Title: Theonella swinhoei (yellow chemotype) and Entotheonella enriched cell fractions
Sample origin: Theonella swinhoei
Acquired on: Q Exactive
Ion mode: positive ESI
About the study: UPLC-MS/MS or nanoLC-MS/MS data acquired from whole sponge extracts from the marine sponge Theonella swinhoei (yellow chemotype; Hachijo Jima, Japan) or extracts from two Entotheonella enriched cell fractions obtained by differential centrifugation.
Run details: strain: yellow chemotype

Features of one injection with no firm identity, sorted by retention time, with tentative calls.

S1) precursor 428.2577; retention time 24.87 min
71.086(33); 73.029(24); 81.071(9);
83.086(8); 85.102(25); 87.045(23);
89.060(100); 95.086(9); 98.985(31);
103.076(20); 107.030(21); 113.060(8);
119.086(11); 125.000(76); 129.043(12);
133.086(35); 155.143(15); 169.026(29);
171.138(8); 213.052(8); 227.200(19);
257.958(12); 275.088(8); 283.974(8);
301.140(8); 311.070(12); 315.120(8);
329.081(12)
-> Small ions: 89.060 C4H9O2+, 87.045 C4H7O2+, 85.102 C6H13+, 83.086 C6H11+, 81.071 C6H9+, 73.029 C3H5O2+, 71.086 C5H11+. Possible markers: 89.060 (polyethylene glycol unit). Tentative formulas, best first: C22H39NO5P+ (85% of fragment height).

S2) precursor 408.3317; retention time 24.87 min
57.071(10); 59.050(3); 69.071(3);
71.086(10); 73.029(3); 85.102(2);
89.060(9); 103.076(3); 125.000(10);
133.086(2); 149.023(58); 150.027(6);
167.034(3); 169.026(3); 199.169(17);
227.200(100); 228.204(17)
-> The ion is C21H46NO6+. Much of the strong signal is not assigned to this ion.

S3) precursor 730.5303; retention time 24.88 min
57.034(6) <C3H5O+>; 57.071(7) <C4H9+>; 59.050(42) <C3H7O+>;
69.034(13) <C4H5O+>; 69.071(6) <C5H9+>; 71.086(5) <C5H11+>;
73.029(15) <C3H5O2+>; 81.071(7) <C6H9+>; 83.086(5) <C6H11+>;
87.045(25) <C4H7O2+>; 89.060(90) <C4H9O2+>; 95.086(7) <C7H11+>;
101.060(6) <C5H9O2+>; 103.076(7) <C5H11O2+>; 105.034(49) <C7H5O+>;
113.060(100) <C6H9O2+>; 114.063(7); 117.091(6) <C6H13O2+>;
119.086(5) <C9H11+>; 133.086(25); 169.101(6) <C13H13+>;
171.138(5) <C10H19O2+>; 173.060(18); 175.076(7) <C11H11O2+>;
227.200(60) <C14H27O2+>; 228.204(10); 316.321(13) <C19H42NO2+>;
514.322(6) <C23H48NO11+>
-> Tentative composition C36H76NO13+.
Chance of each structure for C36H72O13 [M+NH4]+: CCCCCCCCCCCC(=O)OCCOCCOCCOCCOCCOCCOCCOCCOCCOCCOCCOCC: 0.13; not listed: 0.87

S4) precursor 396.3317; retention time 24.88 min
57.071(23) <C4H9+>; 59.050(4) <C3H7O+>; 71.086(27) <C5H11+>;
73.029(4); 73.065(4) <C4H9O+>; 81.070(3);
83.086(5) <C6H11+>; 85.102(25) <C6H13+>; 87.045(9) <C4H7O2+>;
89.060(100) <C4H9O2+>; 90.064(5); 95.086(2);
97.102(2); 99.117(3); 113.060(6) <C6H9O2+>;
125.000(4); 133.086(26); 149.024(2);
177.113(2); 227.200(24); 228.204(5);
267.123(2)
-> Tentatively 2-[2-[2-[2-(2-decoxyethoxy)ethoxy]ethoxy]ethoxy]ethanol, CCCCCCCCCCOCCOCCOCCOCCOCCO or a related isomer (C20H42O6, [M+NH4]+). Likely class: Organooxygen compounds.
Chance of each structure for C20H42O6 [M+NH4]+: 2-[2-[2-[2-(2-decoxyethoxy)ethoxy]ethoxy]ethoxy]ethanol, CCCCCCCCCCOCCOCCOCCOCCOCCO: 0.34; not listed: 0.66

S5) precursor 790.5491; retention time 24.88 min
57.071(4) <C4H9+>; 59.050(28) <C3H7O+>; 69.034(13) <C4H5O+>;
71.086(4); 73.029(11) <C3H5O2+>; 81.070(5) <C6H9+>;
87.045(17) <C4H7O2+>; 89.060(71) <C4H9O2+>; 95.086(4);
101.060(4) <C5H9O2+>; 103.076(5) <C5H11O2+>; 105.034(50) <C7H5O+>;
106.037(4); 106.087(6); 113.060(100) <C6H9O2+>;
114.063(6); 117.091(5) <C6H13O2+>; 125.000(4);
133.086(20); 167.070(4) <C9H11O3+>; 169.101(4) <C13H13+>;
173.060(16); 175.076(7) <C11H11O2+>; 227.200(67) <C14H27O2+>;
228.204(17); 288.289(52) <C17H38NO2+>; 289.293(9);
709.470(7) <C36H69O13+ (loss of C2H11NO2)>
-> Tentative composition C38H80NO15+.

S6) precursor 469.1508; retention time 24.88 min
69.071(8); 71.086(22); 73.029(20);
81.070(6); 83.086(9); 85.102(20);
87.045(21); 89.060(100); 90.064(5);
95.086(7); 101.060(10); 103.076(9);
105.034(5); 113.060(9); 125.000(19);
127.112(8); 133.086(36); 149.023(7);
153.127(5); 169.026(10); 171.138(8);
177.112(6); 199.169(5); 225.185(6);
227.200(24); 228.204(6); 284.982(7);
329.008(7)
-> Small ions: 89.060 C4H9O2+, 87.045 C4H7O2+, 85.102 C6H13+, 83.086 C6H11+, 73.029 C3H5O2+, 71.086 C5H11+, 69.071 C5H9+. Possible markers: 89.060 (polyethylene glycol unit).

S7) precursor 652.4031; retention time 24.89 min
57.071(19) <C4H9+>; 59.050(4) <C3H7O+>; 71.086(22) <C5H11+>;
73.029(3); 73.066(6) <C4H9O+>; 83.086(4);
85.102(23) <C6H13+>; 87.045(6) <C4H7O2+>; 89.060(58) <C4H9O2+>;
90.064(3); 98.985(5) <C2H4KO2+>; 99.117(2);
105.034(3); 113.060(7) <C6H9O2+>; 117.091(4);
125.000(100) <C4H6KO2+>; 126.003(3); 133.086(15);
169.026(35) <C6H10KO3+>; 177.112(3); 213.052(5) <C8H14KO4+>;
257.079(2)
-> Tentative composition C30H63KNO11+. This ion alone may not settle the call.

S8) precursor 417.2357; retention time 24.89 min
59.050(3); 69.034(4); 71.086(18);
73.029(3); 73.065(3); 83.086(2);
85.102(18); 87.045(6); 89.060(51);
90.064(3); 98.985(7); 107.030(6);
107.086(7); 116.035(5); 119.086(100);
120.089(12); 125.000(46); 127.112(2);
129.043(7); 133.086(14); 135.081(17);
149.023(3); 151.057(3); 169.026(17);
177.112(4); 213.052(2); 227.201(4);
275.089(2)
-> Small ions: 89.060 C4H9O2+, 87.045 C4H7O2+, 85.102 C6H13+, 71.086 C5H11+. Possible markers: 89.060 (polyethylene glycol unit).
